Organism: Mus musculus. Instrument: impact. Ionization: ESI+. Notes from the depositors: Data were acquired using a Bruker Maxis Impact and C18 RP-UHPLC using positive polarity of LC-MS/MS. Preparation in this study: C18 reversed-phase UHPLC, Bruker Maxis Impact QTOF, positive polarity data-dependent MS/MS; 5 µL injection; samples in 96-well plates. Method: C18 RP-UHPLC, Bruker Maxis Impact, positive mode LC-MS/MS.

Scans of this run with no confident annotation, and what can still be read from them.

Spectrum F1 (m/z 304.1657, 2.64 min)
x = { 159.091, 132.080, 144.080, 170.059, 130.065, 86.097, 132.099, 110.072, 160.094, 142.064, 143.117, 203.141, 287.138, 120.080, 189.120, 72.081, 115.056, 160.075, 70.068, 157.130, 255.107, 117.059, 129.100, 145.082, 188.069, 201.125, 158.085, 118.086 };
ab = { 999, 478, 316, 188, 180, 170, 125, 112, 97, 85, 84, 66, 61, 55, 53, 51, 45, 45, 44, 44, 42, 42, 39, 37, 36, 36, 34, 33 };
assignment = ["C10H11N2+", "C9H10N+", "C10H10N+", "C11H8NO+", "C9H8N+", "C5H12N+", "", "", "", "C10H8N+", "C7H15N2O+", "", "C16H19N2O3+ (NH3 lost)", "", "", "C4H10N+", "", "C10H10NO+", "", "", "", "", "", "", "", "", "", ""]
Assignment: [M+H]+ of C16H21N3O3; probably tryptophylvaline, CC(C)C(NC(=O)C(N)Cc1c[nH]c2ccccc12)C(=O)O or a near isomer. Class: Carboxylic acids and derivatives. (p = 0.72).
Candidates for C16H21N3O3 [M+H]+, with the chance of each: 72% tryptophylvaline, CC(C)C(NC(=O)C(N)Cc1c[nH]c2ccccc12)C(=O)O | 28% something else

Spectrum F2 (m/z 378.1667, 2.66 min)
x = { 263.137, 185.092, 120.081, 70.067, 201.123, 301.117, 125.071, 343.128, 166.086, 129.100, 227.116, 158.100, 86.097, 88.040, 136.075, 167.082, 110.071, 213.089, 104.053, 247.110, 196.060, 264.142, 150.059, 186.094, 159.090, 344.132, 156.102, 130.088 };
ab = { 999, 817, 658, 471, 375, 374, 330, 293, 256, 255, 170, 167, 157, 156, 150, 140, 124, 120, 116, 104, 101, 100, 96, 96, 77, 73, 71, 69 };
assignment = ["", "C8H13N2O3+", "", "", "C9H17N2O3+", "C16H17N2O4+ (C2H7NO2 lost)", "C6H9N2O+", "C18H19N2O5+ (H2O + NH3 lost)", "C9H12NO2+", "", "", "", "C5H12N+", "C3H6NO2+", "C8H10NO+", "C8H11N2O2+", "C5H8N3+", "C12H11N3O+•", "", "C16H13N3+•", "C9H10NO4+", "", "", "", "", "", "C8H14NO2+", ""]
Assignment: Ion C18H24N3O6+, likely [M+H]+ of C18H23N3O6; structure open. (p = 0.94).
Candidates for C18H23N3O6 [M+H]+, with the chance of each: 53% Asp-Pro-Phe, NC(CC(=O)O)C(=O)N1CCCC1C(=O)NC(Cc1ccccc1)C(=O)O | 47% something else

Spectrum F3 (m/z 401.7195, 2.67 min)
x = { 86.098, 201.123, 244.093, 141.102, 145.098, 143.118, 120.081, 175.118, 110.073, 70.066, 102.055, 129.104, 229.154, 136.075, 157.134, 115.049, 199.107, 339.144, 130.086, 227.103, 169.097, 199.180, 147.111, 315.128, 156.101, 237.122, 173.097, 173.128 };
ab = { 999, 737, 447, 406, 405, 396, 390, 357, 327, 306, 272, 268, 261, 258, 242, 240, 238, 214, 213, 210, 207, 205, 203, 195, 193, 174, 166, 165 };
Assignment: Fragments with one fitting formula: 169.097 C8H13N2O2+, 157.134 C8H17N2O+, 143.118 C7H15N2O+, 141.102 C7H13N2O+, 130.086 C6H12NO2+, 102.055 C4H8NO2+. No formula scored well. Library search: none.

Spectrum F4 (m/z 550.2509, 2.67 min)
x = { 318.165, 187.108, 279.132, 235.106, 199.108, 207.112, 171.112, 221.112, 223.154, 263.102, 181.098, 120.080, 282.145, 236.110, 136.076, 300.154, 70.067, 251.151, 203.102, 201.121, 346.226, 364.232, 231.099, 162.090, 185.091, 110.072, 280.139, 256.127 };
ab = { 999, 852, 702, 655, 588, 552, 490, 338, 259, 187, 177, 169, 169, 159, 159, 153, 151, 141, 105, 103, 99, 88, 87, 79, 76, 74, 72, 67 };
assignment = ["C13H24N3O6+", "C8H15N2O3+", "", "C10H13N5O2+•", "C9H15N2O3+", "C11H15N2O2+", "C8H15N2O2+", "", "", "C13H15N2O4+", "C9H13N2O2+", "", "C13H20N3O4+", "", "C8H10NO+", "C13H22N3O5+", "", "C12H19N4O2+", "C8H15N2O4+", "", "C23H28N3+", "", "", "", "C8H13N2O3+", "", "", ""]
Assignment: Ion C25H36N5O9+, likely [M+H]+ of C25H35N5O9; structure open. Class: Polypeptides. This scan alone may not settle the call. (p = 0.91).
Candidates for C25H35N5O9 [M+H]+, with the chance of each: 19% CC(NC(=O)C1CCCN1C(=O)C(NC(=O)C(Cc1ccccc1)NC(=O)C(N)CC(=O)O)C(C)O)C(=O)O (in silico) | 81% something else

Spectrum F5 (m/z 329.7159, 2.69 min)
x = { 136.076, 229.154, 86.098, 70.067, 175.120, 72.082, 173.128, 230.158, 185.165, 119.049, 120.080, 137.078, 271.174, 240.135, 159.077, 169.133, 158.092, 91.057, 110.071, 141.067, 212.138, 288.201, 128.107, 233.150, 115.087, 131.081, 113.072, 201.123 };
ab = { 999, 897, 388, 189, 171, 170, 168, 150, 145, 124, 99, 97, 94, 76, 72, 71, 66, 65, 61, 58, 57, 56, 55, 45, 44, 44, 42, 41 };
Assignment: Fragments with one fitting formula: 128.107 C7H14NO+, 110.071 C5H8N3+. No formula scored well. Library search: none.

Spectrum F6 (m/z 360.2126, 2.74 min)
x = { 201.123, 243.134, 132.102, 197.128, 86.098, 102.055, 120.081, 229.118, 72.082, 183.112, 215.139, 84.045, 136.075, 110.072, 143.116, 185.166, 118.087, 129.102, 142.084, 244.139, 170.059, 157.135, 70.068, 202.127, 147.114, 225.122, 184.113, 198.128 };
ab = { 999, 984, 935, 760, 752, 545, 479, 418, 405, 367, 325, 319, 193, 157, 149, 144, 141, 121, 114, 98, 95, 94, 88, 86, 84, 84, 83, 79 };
assignment = ["C9H17N2O3+", "C11H19N2O4+", "C6H14NO2+", "C10H17N2O2+", "", "C4H8NO2+", "", "C10H17N2O4+", "", "C9H15N2O2+", "C10H19N2O3+", "C4H6NO+", "C8H10NO+", "C5H8N3+", "", "", "C5H12NO2+", "C6H13N2O+", "", "", "", "", "", "", "", "", "", "C14H16N+"]
Assignment: [M+H]+ of C16H29N3O6; a weak lead is Glu-Leu-Val, CC(C)CC(NC(=O)C(N)CCC(=O)O)C(=O)NC(C(=O)O)C(C)C or something close to it. (p = 0.51).
Candidates for C16H29N3O6 [M+H]+, with the chance of each: 11% Val-Glu-Leu, CC(C)CC(NC(=O)C(CCC(=O)O)NC(=O)C(N)C(C)C)C(=O)O | 6% Glu-Leu-Val, CC(C)CC(NC(=O)C(N)CCC(=O)O)C(=O)NC(C(=O)O)C(C)C | 6% Val-Glu-Ile, CCC(C)C(NC(=O)C(CCC(=O)O)NC(=O)C(N)C(C)C)C(=O)O | 4% Glu-Val-Leu, CC(C)CC(NC(=O)C(NC(=O)C(N)CCC(=O)O)C(C)C)C(=O)O | 3% Glu-Ile-Val, CCC(C)C(NC(=O)C(N)CCC(=O)O)C(=O)NC(C(=O)O)C(C)C | 70% something else

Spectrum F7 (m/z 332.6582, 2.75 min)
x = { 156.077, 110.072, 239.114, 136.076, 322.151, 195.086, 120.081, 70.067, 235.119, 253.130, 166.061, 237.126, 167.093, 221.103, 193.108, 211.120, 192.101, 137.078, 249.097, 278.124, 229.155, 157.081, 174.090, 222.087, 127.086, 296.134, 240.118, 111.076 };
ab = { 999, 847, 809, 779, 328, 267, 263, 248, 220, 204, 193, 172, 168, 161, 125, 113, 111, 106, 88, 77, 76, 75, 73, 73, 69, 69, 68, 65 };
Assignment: No formula scored well. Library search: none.

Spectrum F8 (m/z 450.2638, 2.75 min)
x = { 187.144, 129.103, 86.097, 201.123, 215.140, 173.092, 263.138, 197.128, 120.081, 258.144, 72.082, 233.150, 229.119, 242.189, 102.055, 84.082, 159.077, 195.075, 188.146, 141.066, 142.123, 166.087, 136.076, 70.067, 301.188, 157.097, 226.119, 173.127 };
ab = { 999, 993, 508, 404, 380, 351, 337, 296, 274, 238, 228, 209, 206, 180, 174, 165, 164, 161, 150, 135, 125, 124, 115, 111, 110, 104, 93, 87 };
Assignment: Best ion formula, uncertain: C21H41NO7P+. This spectrum alone may not be enough to confirm it. Some main peaks are unassigned, so the spectrum may be mixed.

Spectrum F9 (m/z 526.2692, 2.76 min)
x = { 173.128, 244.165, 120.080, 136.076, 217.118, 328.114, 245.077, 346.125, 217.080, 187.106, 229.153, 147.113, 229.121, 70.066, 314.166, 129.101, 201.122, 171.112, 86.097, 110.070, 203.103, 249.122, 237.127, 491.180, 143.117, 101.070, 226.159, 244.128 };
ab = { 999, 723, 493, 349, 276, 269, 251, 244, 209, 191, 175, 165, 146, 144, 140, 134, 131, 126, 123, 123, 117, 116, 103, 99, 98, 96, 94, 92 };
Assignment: Fragments with one fitting formula: 173.128 C8H17N2O2+, 147.113 C6H15N2O2+, 136.076 C8H10NO+, 101.070 C4H9N2O+. No formula scored well. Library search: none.

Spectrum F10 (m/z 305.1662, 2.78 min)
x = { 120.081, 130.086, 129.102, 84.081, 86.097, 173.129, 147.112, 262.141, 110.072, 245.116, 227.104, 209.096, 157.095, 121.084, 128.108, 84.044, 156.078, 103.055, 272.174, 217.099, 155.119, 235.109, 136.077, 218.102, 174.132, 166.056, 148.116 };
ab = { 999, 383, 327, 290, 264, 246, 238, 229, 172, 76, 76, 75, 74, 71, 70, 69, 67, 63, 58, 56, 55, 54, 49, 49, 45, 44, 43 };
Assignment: Fragments with one fitting formula: 130.086 C6H12NO2+, 86.097 C5H12N+, 84.081 C5H10N+, 84.044 C4H6NO+. No formula scored well. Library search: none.

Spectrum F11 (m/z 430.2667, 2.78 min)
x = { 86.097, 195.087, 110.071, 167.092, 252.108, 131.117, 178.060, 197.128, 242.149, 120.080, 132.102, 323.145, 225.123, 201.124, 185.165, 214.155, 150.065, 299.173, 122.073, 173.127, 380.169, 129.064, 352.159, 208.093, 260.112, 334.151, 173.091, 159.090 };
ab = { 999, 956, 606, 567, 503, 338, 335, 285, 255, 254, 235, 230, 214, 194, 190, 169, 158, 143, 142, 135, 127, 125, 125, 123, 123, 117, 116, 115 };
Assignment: Fragments with one fitting formula: 167.092 C7H11N4O+, 150.065 C7H8N3O+, 132.102 C6H14NO2+, 131.117 C6H15N2O+, 110.071 C5H8N3+, 86.097 C5H12N+. No formula scored well. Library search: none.

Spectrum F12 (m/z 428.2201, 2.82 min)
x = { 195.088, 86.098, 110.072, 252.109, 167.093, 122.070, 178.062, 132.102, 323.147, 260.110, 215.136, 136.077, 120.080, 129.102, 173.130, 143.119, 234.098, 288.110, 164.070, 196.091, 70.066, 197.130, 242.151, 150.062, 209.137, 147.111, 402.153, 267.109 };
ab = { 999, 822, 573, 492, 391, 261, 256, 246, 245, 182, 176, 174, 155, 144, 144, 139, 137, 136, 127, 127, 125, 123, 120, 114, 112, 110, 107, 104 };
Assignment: Fragments with one fitting formula: 167.093 C7H11N4O+, 132.102 C6H14NO2+, 129.102 C6H13N2O+. No formula scored well. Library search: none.

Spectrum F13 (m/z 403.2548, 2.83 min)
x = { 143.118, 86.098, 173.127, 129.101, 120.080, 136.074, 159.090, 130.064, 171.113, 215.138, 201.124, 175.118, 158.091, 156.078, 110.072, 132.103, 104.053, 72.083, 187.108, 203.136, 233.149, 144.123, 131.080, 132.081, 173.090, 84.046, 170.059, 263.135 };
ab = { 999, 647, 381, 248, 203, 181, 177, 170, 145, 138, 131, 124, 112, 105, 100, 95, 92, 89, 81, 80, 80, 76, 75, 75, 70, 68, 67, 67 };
assignment = ["C7H15N2O+", "", "", "C6H13N2O+", "", "", "", "", "C8H15N2O2+", "", "", "C6H15N4O2+", "", "", "", "", "", "", "C8H15N2O3+", "", "C10H21N2O4+", "", "", "C9H10N+", "", "", "", "C9H19N4O5+"]
Assignment: Ion C18H35N4O6+, likely [M+H]+ of C18H34N4O6; structure open. Class: Polypeptides. This scan alone may not settle the call. (p = 0.92).
Candidates for C18H34N4O6 [M+H]+, with the chance of each: 7% CC(C)CC(NC(=O)C(C)N)C(=O)NC(C(=O)NC(C(=O)O)C(C)C)C(C)O (in silico) | 3% CCC(C)C(NC(=O)C(C)N)C(=O)NC(C(=O)NC(C(=O)O)C(C)C)C(C)O (in silico) | 90% something else

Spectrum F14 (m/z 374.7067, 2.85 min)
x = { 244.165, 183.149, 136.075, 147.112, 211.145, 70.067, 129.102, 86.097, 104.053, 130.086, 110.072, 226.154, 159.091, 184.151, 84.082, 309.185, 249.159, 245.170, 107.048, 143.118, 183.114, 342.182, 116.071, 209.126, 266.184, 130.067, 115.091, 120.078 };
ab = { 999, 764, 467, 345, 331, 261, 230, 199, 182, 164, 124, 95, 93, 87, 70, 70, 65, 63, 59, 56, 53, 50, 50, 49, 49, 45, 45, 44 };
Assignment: Fragments with one fitting formula: 147.112 C6H15N2O2+, 143.118 C7H15N2O+, 130.086 C6H12NO2+, 129.102 C6H13N2O+. No formula scored well. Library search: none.

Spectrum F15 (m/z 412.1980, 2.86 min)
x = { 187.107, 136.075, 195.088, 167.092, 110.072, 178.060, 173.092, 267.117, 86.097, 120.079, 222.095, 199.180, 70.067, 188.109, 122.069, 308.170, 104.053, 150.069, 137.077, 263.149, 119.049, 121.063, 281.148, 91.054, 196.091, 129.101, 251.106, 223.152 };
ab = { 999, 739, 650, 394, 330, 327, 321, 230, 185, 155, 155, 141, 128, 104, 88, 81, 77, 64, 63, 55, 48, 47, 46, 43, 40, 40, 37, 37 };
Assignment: Fragments with one fitting formula: 173.092 C7H13N2O3+, 136.075 C8H10NO+. No formula scored well. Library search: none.
